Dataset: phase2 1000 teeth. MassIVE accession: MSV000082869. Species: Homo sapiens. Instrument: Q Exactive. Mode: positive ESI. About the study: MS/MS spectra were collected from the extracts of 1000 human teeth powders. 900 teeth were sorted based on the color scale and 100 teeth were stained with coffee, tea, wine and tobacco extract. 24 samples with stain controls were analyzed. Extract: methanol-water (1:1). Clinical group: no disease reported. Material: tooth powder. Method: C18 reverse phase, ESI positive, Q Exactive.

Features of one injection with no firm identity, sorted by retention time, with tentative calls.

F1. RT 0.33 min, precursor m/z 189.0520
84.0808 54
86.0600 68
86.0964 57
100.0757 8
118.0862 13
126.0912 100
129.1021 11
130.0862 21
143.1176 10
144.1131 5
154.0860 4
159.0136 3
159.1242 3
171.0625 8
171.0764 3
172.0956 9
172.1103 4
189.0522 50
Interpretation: Small ions: 100.0757 C5H10NO+, 86.0600 C4H8NO+, 84.0808 C5H10N+. Possible markers: 84.0808 (lysine or pipecolate immonium). No formula scored well. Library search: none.

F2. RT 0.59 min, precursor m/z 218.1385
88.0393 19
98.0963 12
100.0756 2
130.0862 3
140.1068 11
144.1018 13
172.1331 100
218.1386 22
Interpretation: Ion formula C10H20NO4+; adduct and structure open. Class: Carboxylic acids and derivatives. A better scan would help confirm this.
Annotated peaks: 88.0393 = C3H6NO2+; 98.0963 = C6H12N+; 140.1068 = C8H14NO+; 144.1018 = C7H14NO2+; 172.1331 = C9H18NO2+; 218.1386 = C10H20NO4+ precursor

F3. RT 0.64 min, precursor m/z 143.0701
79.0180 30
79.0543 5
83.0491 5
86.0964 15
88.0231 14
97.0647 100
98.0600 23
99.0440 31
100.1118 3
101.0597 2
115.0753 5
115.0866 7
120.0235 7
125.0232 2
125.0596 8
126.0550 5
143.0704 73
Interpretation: Neutral losses: CH2O2 to 97.0647. Small ions: 125.0596 C7H9O2+, 115.0753 C6H11O2+, 99.0440 C5H7O2+, 98.0600 C5H8NO+, 97.0647 C6H9O+, 83.0491 C5H7O+. No formula scored well. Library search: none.

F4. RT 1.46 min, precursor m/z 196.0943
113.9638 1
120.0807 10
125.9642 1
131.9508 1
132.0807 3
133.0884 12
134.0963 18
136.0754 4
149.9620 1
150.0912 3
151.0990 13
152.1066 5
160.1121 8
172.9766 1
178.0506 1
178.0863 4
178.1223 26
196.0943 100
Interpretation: Tentative composition C8H15NNaO3+. This ion alone may not settle the call.

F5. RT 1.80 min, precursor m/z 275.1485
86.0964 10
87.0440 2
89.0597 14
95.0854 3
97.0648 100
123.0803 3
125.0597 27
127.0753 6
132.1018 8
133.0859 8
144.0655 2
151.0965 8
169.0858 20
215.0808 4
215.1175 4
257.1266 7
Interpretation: Small ions: 133.0859 C6H13O3+, 132.1018 C6H14NO2+, 127.0753 C7H11O2+, 125.0597 C7H9O2+, 97.0648 C6H9O+, 89.0597 C4H9O2+, 86.0964 C5H12N+. No formula scored well. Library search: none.

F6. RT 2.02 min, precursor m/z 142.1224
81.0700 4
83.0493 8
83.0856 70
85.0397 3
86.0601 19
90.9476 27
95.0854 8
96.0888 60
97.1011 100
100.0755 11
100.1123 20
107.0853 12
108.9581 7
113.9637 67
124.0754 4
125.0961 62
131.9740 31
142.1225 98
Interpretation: Tentative composition C8H16NO+.
Annotated peaks: 83.0493 = C5H7O+; 83.0856 = C6H11+; 86.0601 = C4H8NO+; 95.0854 = C7H11+; 97.1011 = C7H13+; 100.0755 = C5H10NO+; 100.1123 = C6H14N+; 107.0853 = C8H11+; 125.0961 = C8H13O+; 142.1225 = C8H16NO+ precursor

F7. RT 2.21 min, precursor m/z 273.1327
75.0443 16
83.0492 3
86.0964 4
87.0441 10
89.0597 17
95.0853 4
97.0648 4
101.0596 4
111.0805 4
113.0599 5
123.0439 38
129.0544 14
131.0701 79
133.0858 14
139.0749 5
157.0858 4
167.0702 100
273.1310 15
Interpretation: Tentative composition C13H21O6+.
Annotated peaks: 75.0443 = C3H7O2+; 87.0441 = C4H7O2+; 89.0597 = C4H9O2+; 95.0853 = C7H11+; 97.0648 = C6H9O+; 101.0596 = C5H9O2+; 113.0599 = C6H9O2+; 123.0439 = C7H7O2+; 129.0544 = C6H9O3+; 131.0701 = C6H11O3+; 133.0858 = C6H13O3+; 139.0749 = C8H11O2+; 157.0858 = C8H13O3+; 167.0702 = C9H11O3+; 273.1310 = C13H21O6+ precursor

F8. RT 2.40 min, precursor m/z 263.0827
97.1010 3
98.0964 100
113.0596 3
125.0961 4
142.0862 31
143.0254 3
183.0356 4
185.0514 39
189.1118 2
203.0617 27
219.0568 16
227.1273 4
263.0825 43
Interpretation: Neutral losses: C2H4O2 to 203.0617. Small ions: 142.0862 C7H12NO2+, 98.0964 C6H12N+. No formula scored well. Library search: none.

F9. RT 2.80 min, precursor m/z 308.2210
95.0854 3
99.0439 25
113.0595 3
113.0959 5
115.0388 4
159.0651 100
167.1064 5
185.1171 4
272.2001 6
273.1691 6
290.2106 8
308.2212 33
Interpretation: Tentative composition C18H30NO3+. Some main peaks are unassigned, so the spectrum may be mixed.

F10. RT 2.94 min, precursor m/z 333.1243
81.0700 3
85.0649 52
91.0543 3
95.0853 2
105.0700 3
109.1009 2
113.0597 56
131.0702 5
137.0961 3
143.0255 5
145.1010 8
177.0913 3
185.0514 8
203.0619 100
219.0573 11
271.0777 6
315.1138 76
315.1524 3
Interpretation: Likely formula C18H21O4P ([M+H]+, ion C18H22O4P+). Class: Benzene and substituted derivatives.
Annotated peaks: 85.0649 = C5H9O+; 145.1010 = C11H13+; 315.1138 = C18H20O3P+

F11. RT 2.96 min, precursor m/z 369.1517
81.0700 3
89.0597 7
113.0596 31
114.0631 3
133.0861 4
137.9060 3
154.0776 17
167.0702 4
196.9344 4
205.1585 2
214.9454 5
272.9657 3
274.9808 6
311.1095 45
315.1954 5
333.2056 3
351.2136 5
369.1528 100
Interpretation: Tentative composition C16H26NaO8+.
Annotated peaks: 81.0700 = C6H9+; 89.0597 = C4H9O2+; 113.0596 = C6H9O2+; 133.0861 = C6H13O3+; 154.0776 = C12H10+•; 167.0702 = C9H11O3+; 205.1585 = C14H21O+; 311.1095 = C13H20NaO7+; 369.1528 = C16H26NaO8+ precursor

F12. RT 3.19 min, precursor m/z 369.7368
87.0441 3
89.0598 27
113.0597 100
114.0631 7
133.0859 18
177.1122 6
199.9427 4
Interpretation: Small ions: 133.0859 C6H13O3+, 113.0597 C6H9O2+, 89.0598 C4H9O2+. Possible markers: 133.0859 (polyethylene glycol unit), 89.0598 (polyethylene glycol unit). No formula scored well. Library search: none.

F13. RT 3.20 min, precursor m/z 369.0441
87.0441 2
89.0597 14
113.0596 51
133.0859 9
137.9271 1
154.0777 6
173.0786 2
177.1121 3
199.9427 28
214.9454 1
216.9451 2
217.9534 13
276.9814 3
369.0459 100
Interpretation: Small ions: 133.0859 C6H13O3+, 113.0596 C6H9O2+, 89.0597 C4H9O2+. Possible markers: 133.0859 (polyethylene glycol unit), 89.0597 (polyethylene glycol unit). No formula scored well. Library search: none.

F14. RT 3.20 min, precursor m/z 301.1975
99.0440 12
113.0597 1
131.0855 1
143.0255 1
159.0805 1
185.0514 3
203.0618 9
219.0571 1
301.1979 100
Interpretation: Likely formula C14H30O5 ([M+Na]+, ion C14H30NaO5+). Class: Organooxygen compounds. This ion alone may not settle the call.
Annotated peaks: 99.0440 = C5H7O2+; 113.0597 = C6H9O2+; 131.0855 = C10H11+; 301.1979 = C14H30NaO5+ precursor

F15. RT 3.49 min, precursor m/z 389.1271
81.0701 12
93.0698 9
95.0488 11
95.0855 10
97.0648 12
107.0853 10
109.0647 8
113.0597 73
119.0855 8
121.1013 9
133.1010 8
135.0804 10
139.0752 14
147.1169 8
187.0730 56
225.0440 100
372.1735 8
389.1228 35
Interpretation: Small ions: 147.1169 C11H15+, 135.0804 C9H11O+, 133.1010 C10H13+, 121.1013 C9H13+, 119.0855 C9H11+, 113.0597 C6H9O2+, 109.0647 C7H9O+, 107.0853 C8H11+, 97.0648 C6H9O+, 95.0855 C7H11+, 93.0698 C7H9+, 81.0701 C6H9+. No formula scored well. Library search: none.

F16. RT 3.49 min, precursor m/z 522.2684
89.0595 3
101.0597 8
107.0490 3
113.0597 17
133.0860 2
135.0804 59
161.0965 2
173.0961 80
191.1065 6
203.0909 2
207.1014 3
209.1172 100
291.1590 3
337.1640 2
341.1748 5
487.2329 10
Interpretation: Tentative composition C27H40NO9+.
Annotated peaks: 101.0597 = C5H9O2+; 113.0597 = C6H9O2+; 135.0804 = C9H11O+; 173.0961 = C12H13O+; 191.1065 = C12H15O2+; 209.1172 = C12H17O3+; 341.1748 = C21H25O4+; 487.2329 = C27H35O8+

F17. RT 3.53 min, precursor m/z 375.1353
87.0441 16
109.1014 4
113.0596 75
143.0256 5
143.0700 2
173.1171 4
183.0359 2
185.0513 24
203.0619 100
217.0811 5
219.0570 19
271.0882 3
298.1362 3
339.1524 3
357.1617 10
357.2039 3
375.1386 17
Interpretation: Tentative formulas, best first: C20H24O5P+ (score 0.62, explains 82%). Assuming C20H24O5P+: peaks explained: 113.0596 C6H9O2+, 109.1014 C8H13+, 87.0441 C4H7O2+. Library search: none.

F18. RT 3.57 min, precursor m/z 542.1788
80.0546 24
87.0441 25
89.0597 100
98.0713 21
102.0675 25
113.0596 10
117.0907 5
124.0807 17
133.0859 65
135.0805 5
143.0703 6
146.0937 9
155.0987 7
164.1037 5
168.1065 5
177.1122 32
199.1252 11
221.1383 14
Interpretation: Small ions: 143.0703 C7H11O3+, 135.0805 C9H11O+, 133.0859 C6H13O3+, 113.0596 C6H9O2+, 98.0713 C4H8N3+, 89.0597 C4H9O2+, 87.0441 C4H7O2+. Possible markers: 133.0859 (polyethylene glycol unit), 89.0597 (polyethylene glycol unit). No formula scored well. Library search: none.

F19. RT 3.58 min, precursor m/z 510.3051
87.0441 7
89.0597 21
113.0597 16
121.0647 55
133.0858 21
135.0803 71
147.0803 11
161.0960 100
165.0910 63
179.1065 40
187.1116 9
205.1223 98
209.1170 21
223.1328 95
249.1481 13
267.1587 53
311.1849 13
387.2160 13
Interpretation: [M+NH4]+ of C27H40O8; a weak lead is CC(C)(c1ccc(OCCOCCOCCO)cc1)c1ccc(OCCOCCOCCO)cc1 or something close to it.
Structure candidates for C27H40O8 [M+NH4]+, most likely first: CC(C)(c1ccc(OCCOCCOCCO)cc1)c1ccc(OCCOCCOCCO)cc1, p=0.36; other, p=0.64
Annotated peaks: 87.0441 = C4H7O2+; 113.0597 = C6H9O2+; 121.0647 = C8H9O+; 135.0803 = C9H11O+; 147.0803 = C10H11O+; 161.0960 = C11H13O+; 165.0910 = C10H13O2+; 179.1065 = C11H15O2+; 187.1116 = C13H15O+; 205.1223 = C13H17O2+; 209.1170 = C12H17O3+; 223.1328 = C13H19O3+; 249.1481 = C15H21O3+; 267.1587 = C15H23O4+; 311.1849 = C17H27O5+

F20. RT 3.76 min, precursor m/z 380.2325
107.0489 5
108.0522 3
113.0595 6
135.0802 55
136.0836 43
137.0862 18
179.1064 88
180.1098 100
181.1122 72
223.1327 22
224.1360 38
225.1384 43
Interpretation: Small ions: 135.0802 C9H11O+, 113.0595 C6H9O2+. No formula scored well. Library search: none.

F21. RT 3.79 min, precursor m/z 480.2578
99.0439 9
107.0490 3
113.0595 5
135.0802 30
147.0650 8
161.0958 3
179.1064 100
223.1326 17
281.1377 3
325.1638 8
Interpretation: Tentative composition C25H38NO8+. This ion alone may not settle the call.
Annotated peaks: 99.0439 = C5H7O2+; 113.0595 = C6H9O2+; 135.0802 = C9H11O+; 147.0650 = C6H11O4+; 179.1064 = C11H15O2+; 223.1326 = C13H19O3+; 325.1638 = C17H25O6+

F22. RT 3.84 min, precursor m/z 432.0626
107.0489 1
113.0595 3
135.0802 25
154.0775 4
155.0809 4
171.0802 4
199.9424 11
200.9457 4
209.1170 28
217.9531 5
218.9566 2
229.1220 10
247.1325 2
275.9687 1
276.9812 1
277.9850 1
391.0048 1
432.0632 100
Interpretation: Small ions: 135.0802 C9H11O+, 113.0595 C6H9O2+. No formula scored well. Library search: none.

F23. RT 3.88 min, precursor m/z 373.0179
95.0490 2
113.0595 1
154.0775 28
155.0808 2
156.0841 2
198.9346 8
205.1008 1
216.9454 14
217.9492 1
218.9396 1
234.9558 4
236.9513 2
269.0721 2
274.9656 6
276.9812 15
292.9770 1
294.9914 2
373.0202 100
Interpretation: Reads as inorganic or metal-containing ion.

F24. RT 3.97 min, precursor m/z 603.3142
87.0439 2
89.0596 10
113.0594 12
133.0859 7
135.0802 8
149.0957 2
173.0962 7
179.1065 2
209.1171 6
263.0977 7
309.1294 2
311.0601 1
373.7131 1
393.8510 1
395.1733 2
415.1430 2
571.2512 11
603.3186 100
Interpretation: Small ions: 135.0802 C9H11O+, 133.0859 C6H13O3+, 89.0596 C4H9O2+, 87.0439 C4H7O2+. Possible markers: 133.0859 (polyethylene glycol unit), 89.0596 (polyethylene glycol unit). No formula scored well. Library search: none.

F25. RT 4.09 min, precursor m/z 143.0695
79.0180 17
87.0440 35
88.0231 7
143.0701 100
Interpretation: Likely formula C7H10O3 ([M+H]+, ion C7H11O3+).
Structure candidates for C7H10O3 [M+H]+, most likely first: Glycidyl methacrylate, C=C(C)C(=O)OCC1CO1, p=0.25; C#CCOC(=O)CC(C)O (in silico), p=0.13; other, p=0.62
Annotated peaks: 79.0180 = C5H3O+; 87.0440 = C4H7O2+; 143.0701 = C7H11O3+ precursor
